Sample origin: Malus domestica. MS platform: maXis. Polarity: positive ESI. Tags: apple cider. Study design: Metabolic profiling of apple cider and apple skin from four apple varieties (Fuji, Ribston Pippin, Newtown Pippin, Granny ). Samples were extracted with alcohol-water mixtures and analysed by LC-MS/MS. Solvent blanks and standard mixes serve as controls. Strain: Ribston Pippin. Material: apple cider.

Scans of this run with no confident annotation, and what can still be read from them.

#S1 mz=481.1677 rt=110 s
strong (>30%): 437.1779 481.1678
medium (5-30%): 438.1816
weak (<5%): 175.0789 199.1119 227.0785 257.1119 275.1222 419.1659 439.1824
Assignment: Tentative composition C21H30NaO11+. This scan alone may not settle the call.
Annotated peaks: 437.1779: C20H30NaO9+ (CO2 lost) | 481.1678: C21H30NaO11+ (precursor)

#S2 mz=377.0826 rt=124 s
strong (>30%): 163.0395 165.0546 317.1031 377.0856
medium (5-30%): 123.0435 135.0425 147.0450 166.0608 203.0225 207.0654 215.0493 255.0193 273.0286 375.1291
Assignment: Tentatively Chlorogenic Acid, O=C(C=Cc1ccc(O)c(O)c1)OC1CC(O)(C(=O)O)CC(O)C1O (C16H18O9, [M+Na]+).
Ranked candidates for C16H18O9 [M+Na]+: Chlorogenic Acid, O=C(C=Cc1ccc(O)c(O)c1)OC1CC(O)(C(=O)O)CC(O)C1O, p=66% | Cryptochlorogenic acid, O=C(C=Cc1ccc(O)c(O)c1)OC1C(O)CC(O)(C(=O)O)CC1O, p=15% | 1-Caffeoylquinic acid, O=C(C=Cc1ccc(O)c(O)c1)OC1(C(=O)O)CC(O)C(O)C(O)C1, p=3% | other, p=16%
Annotated peaks: 123.0435: C7H7O2+ | 135.0425: C6H8NaO2+ | 147.0450: C9H7O2+ | 163.0395: C9H7O3+ | 165.0546: C9H9O3+ | 207.0654: C11H11O4+ | 377.0856: C16H18NaO9+ (precursor)

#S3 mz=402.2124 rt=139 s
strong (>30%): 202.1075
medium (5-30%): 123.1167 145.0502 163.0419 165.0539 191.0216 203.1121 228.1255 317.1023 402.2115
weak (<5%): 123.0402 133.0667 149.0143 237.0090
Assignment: Likely formula C19H31NO8 ([M+H]+, ion C19H32NO8+).
Ranked candidates for C19H31NO8 [M+H]+: CC1(C)CC(OC(=O)CCC(=O)O)CC(C)(C)N1CCOC(=O)CCC(=O)O (in silico), p=22% | other, p=78%
Annotated peaks: 123.1167: C9H15+ | 145.0502: C6H9O4+ | 202.1075: C9H16NO4+ | 402.2115: C19H32NO8+ (precursor)

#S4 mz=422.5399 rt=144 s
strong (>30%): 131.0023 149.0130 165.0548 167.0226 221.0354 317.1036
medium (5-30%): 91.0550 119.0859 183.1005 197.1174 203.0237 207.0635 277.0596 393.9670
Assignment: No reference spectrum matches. No confident formula. By mass alone: 119.0859 C9H11+, 91.0550 C7H7+.

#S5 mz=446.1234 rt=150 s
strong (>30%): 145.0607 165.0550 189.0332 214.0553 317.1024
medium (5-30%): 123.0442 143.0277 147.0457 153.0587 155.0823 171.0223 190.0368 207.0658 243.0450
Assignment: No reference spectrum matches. No confident formula. Neutral losses: C8H13NO5 to 243.0450. By mass alone: 155.0823 C7H11N2O2+, 145.0607 C5H9N2O3+, 123.0442 C7H7O2+.

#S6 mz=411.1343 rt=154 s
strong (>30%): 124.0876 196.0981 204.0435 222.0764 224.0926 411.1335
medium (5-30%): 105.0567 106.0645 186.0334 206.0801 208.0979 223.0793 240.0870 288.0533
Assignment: Likely formula C17H22N4O6S ([M+H]+, ion C17H23N4O6S+).
Ranked candidates for C17H22N4O6S [M+H]+: Cc1cc(C)nc(NS(=O)(=O)c2ccc(NCC(=O)C(O)C(O)CO)cc2)n1 (in silico), p=11% | other, p=89%
Annotated peaks: 105.0567: C7H7N+• | 106.0645: C7H8N+ | 124.0876: C6H10N3+ | 196.0981: C10H14NO3+ | 206.0801: C9H10N4O2+• | 208.0979: C11H14NO3+ | 222.0764: C11H12NO4+ | 224.0926: C11H14NO4+ | 240.0870: C11H14NO5+ | 411.1335: C17H23N4O6S+ (precursor)

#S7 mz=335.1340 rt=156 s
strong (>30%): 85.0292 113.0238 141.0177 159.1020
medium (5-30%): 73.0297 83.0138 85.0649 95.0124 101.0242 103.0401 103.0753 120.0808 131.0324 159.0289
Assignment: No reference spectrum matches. No confident formula. Neutral losses: C6H8O6 to 159.1020. By mass alone: 159.1020 C8H15O3+, 120.0808 C8H10N+, 113.0238 C5H5O3+, 101.0242 C4H5O3+, 95.0124 C5H3O2+, 85.0649 C5H9O+, 85.0292 C4H5O2+.

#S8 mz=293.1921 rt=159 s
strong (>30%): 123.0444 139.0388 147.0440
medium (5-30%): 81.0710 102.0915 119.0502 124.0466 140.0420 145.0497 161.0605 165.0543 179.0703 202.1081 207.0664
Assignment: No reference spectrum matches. No confident formula.

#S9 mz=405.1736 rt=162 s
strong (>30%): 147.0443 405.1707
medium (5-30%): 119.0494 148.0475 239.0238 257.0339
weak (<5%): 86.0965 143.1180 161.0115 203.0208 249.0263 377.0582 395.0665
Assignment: Tentative composition C16H30NaO10+.
Annotated peaks: 119.0494: C8H7O+ | 147.0443: C9H7O2+ | 405.1707: C16H30NaO10+ (precursor)

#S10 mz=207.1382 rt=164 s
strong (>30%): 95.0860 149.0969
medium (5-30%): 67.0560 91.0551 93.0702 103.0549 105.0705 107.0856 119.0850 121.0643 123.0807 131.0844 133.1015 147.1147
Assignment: Likely formula C13H18O2 ([M+H]+, ion C13H19O2+).
Ranked candidates for C13H18O2 [M+H]+: 4-Oxo-b-ionone, CC(=O)C=CC1=C(C)C(=O)CCC1(C)C, p=6% | 3,5,5-trimethyl-4-[(E)-3-oxobut-1-enyl]cyclohex-3-en-1-one, CC(=O)C=CC1=C(C)CC(=O)CC1(C)C, p=4% | other, p=90%
Annotated peaks: 91.0551: C7H7+ | 93.0702: C7H9+ | 95.0860: C7H11+ | 103.0549: C8H7+ | 105.0705: C8H9+ | 107.0856: C8H11+ | 119.0850: C9H11+ (C4H8O2 lost) | 121.0643: C8H9O+ (C5H10O lost) | 123.0807: C8H11O+ (C5H8O lost) | 133.1015: C10H13+ (C3H6O2 lost) | 149.0969: C10H13O+ (C3H6O lost)

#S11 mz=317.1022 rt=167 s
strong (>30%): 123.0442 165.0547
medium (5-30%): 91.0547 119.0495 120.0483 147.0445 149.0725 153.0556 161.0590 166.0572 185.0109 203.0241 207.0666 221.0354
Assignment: Likely formula C17H16O6 ([M+H]+, ion C17H17O6+).
Annotated peaks: 91.0547: C7H7+ | 119.0495: C8H7O+ | 123.0442: C7H7O2+ | 147.0445: C9H7O2+ | 153.0556: C8H9O3+ | 165.0547: C9H9O3+ | 207.0666: C11H11O4+

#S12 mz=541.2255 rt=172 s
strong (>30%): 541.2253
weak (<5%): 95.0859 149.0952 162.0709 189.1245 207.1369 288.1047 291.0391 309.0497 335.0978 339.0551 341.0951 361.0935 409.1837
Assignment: Tentative composition C24H38NaO12+. This scan alone may not settle the call.

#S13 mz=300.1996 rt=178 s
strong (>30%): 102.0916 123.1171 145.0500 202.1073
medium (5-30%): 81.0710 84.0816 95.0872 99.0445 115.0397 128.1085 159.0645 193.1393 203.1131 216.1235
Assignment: Likely magnesium adduct ion: MgC12H31NO4Na+.

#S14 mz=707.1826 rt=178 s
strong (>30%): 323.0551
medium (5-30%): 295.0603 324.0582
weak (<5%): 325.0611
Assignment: Tentative composition C32H35O18+.
Annotated peaks: 295.0603: C17H11O5+ | 323.0551: C18H11O6+

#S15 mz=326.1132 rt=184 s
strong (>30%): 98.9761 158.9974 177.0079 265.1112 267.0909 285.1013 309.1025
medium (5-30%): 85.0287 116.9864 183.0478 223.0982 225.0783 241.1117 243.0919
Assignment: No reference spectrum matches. No confident formula. By mass alone: 85.0287 C4H5O2+.

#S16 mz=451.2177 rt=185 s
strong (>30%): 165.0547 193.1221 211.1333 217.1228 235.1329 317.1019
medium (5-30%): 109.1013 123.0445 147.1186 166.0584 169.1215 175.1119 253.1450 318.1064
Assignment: Tentatively CC(CC=CCC(C)C(CC(=O)O)OC1OC(CO)C(O)C(O)C1O)C(O)CC(=O)O or a related isomer (C20H34O11, [M+H]+).
Ranked candidates for C20H34O11 [M+H]+: CC(CC=CCC(C)C(CC(=O)O)OC1OC(CO)C(O)C(O)C1O)C(O)CC(=O)O, p=36% | other, p=64%
Annotated peaks: 109.1013: C8H13+ | 123.0445: C7H7O2+ | 165.0547: C9H9O3+ | 175.1119: C12H15O+ | 193.1221: C12H17O2+ | 211.1333: C12H19O3+ | 217.1228: C14H17O2+ | 235.1329: C14H19O3+ | 253.1450: C14H21O4+

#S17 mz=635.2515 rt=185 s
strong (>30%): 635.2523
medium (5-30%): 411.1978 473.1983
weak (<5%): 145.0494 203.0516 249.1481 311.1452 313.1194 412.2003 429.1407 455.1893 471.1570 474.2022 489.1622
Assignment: Likely formula C26H44O16 ([M+Na]+, ion C26H44NaO16+).

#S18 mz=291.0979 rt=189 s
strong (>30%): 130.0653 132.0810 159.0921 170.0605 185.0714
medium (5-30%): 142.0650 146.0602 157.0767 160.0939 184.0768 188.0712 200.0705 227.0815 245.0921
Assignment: Tentatively Malonyltryptophan, O=C(O)CC(=O)NC(Cc1c[nH]c2ccccc12)C(=O)O (C14H14N2O5, [M+H]+). Likely class: Carboxylic acids and derivatives.
Ranked candidates for C14H14N2O5 [M+H]+: Malonyltryptophan, O=C(O)CC(=O)NC(Cc1c[nH]c2ccccc12)C(=O)O, p=66% | other, p=34%
Annotated peaks: 130.0653: C9H8N+ | 132.0810: C9H10N+ | 142.0650: C10H8N+ | 146.0602: C9H8NO+ | 157.0767: C10H9N2+ | 159.0921: C10H11N2+ | 170.0605: C11H8NO+ | 184.0768: C12H10NO+ | 185.0714: C11H9N2O+ | 188.0712: C11H10NO2+ | 200.0705: C12H10NO2+ (C2H5NO3 lost) | 227.0815: C13H11N2O2+ (CH2O2 + H2O lost) | 245.0921: C13H13N2O3+ (CH2O2 lost)

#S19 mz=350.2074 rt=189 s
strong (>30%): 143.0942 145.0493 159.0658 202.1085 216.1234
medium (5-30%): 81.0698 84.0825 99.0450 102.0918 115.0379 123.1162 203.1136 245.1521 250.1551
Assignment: Likely formula C18H27N3O4 ([M+H]+, ion C18H28N3O4+). This scan alone may not settle the call.
Annotated peaks: 81.0698: C6H9+ | 99.0450: C5H7O2+ | 102.0918: C5H12NO+ | 123.1162: C9H15+ | 145.0493: C6H9O4+ | 159.0658: C7H11O4+ | 202.1085: C9H16NO4+ | 216.1234: C10H18NO4+ | 250.1551: C13H20N3O2+

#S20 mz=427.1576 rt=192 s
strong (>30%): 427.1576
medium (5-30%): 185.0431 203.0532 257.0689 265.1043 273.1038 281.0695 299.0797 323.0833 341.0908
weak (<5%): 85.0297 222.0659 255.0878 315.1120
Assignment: Likely formula C18H28O10 ([M+Na]+, ion C18H28NaO10+).

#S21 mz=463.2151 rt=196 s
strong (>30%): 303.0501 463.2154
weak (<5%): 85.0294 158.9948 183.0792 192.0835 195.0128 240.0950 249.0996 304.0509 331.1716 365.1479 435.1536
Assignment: The ion is C19H36NaO11+. This scan alone may not settle the call.

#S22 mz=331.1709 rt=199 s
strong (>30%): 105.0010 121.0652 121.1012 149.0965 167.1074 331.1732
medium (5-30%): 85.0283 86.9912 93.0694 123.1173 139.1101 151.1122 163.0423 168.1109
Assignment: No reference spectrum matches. No confident formula. By mass alone: 167.1074 C10H15O2+, 151.1122 C10H15O+, 149.0965 C10H13O+, 123.1173 C9H15+, 121.1012 C9H13+, 121.0652 C8H9O+, 85.0283 C4H5O2+.

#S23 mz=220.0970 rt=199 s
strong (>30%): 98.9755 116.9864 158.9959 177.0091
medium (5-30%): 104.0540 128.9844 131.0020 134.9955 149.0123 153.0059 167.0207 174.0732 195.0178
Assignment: Likely calcium adduct ion: CaC6H18N3O3+.

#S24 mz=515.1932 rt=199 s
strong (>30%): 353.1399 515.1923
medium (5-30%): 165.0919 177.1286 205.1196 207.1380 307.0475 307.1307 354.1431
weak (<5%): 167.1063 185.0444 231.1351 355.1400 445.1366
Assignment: Tentative composition C22H36NaO10S+.
Annotated peaks: 165.0919: C10H13O2+ | 177.1286: C12H17O+ | 185.0444: C8H9O5+ | 205.1196: C11H18NaO2+ | 207.1380: C13H19O2+ | 307.0475: C9H16NaO8S+ | 353.1399: C16H26NaO5S+ | 355.1400: C17H23O8+ | 515.1923: C22H36NaO10S+ (precursor)

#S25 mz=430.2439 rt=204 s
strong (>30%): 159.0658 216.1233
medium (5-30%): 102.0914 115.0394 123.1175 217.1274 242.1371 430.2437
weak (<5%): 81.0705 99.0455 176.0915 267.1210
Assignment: Likely COC(=O)CCC(=O)OCCN1C(C)(C)CC(OC(=O)CCC(=O)OC)CC1(C)C (C21H35NO8, [M+H]+). Likely class: Carboxylic acids and derivatives.
Ranked candidates for C21H35NO8 [M+H]+: COC(=O)CCC(=O)OCCN1C(C)(C)CC(OC(=O)CCC(=O)OC)CC1(C)C, p=78% | other, p=22%
Annotated peaks: 102.0914: C5H12NO+ | 115.0394: C5H7O3+ (*C(=O)CCC(=O)OC) | 123.1175: C9H15+ | 159.0658: C7H11O4+ (*CCOC(=O)CCC(=O)OC) | 216.1233: C10H18NO4+ | 430.2437: C21H36NO8+ (precursor)

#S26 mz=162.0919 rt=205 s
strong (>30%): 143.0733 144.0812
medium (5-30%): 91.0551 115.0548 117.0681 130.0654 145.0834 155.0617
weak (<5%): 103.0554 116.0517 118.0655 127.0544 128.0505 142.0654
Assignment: Likely Indole-3-ethanol, OCCc1c[nH]c2ccccc12 (C10H11NO, [M+H]+). Likely class: Indoles and derivatives.
Ranked candidates for C10H11NO [M+H]+: Indole-3-ethanol, OCCc1c[nH]c2ccccc12, p=77% | other, p=23%
Annotated peaks: 91.0551: C7H7+ (C3H5NO lost) | 103.0554: C8H7+ (C2H5NO lost) | 115.0548: C9H7+ (CH5NO lost) | 118.0655: C8H8N+ (C2H4O lost) | 127.0544: C10H7+ (H2O + NH3 lost) | 130.0654: C9H8N+ indolylmethyl (quinolinium) | 143.0733: C10H9N+• | 144.0812: C10H10N+ (H2O lost)

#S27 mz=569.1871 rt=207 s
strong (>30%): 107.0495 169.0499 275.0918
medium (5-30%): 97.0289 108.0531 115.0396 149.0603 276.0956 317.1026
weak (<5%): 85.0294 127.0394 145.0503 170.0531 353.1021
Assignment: Likely formula C26H32O14 ([M+H]+, ion C26H33O14+). Likely class: Flavonoids.
Ranked candidates for C26H32O14 [M+H]+: O=C(CCc1ccc(O)cc1)c1c(O)cc(O)cc1OC1OC(COC2OCC(O)C(O)C2O)C(O)C(O)C1O, p=30% | Phloretin xylosyl-galactoside, O=C(CCc1ccc(O)cc1)c1c(O)cc(O)cc1OC1OC(CO)C(O)C(O)C1OC1OC(CO)C(O)C1O, p=4% | other, p=66%
Annotated peaks: 97.0289: C5H5O2+ | 107.0495: C7H7O+ | 115.0396: C5H7O3+ | 127.0394: C6H7O3+ | 149.0603: C9H9O2+ | 169.0499: C8H9O4+ | 275.0918: C15H15O5+ | 317.1026: C17H17O6+

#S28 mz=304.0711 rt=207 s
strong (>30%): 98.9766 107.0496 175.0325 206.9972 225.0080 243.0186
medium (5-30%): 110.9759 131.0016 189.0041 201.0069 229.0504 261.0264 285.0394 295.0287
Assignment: Likely calcium adduct ion: CaC10H18NO7+.

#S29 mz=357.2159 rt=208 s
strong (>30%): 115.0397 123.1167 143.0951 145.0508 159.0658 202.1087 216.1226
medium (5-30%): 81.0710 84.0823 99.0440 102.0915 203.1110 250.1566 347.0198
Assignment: Likely magnesium adduct ion: MgC17H34N2O2Cl+.
